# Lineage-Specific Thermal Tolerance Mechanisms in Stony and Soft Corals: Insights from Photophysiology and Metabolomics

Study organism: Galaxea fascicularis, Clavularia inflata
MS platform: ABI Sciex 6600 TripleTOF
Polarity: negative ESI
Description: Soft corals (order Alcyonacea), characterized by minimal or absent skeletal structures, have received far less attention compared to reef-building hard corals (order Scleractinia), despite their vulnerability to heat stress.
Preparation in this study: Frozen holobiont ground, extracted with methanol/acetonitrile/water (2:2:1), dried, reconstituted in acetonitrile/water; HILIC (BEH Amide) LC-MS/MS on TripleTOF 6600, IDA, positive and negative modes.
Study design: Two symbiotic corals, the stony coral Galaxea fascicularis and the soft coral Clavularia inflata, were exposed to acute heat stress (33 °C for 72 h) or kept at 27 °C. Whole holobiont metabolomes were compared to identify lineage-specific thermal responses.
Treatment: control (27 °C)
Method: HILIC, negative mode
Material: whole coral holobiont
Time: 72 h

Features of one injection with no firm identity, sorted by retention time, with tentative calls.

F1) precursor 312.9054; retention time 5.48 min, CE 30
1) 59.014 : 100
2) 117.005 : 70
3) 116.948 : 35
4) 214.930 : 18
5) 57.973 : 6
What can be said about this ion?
Fragments with one fitting formula: 59.014 C2H3O2-. No formula scored well. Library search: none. The spectrum may be mixed.

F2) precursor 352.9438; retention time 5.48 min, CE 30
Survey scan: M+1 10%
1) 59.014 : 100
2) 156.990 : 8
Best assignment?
Likely salt cluster ion: C6H12O10PK2-. A better scan would help confirm this.

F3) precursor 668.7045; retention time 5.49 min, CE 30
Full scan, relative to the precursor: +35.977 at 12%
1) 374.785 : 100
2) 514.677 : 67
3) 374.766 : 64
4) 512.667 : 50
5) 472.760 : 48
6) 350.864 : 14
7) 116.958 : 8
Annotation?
Likely inorganic or metal-containing ion. A better scan would help confirm this.
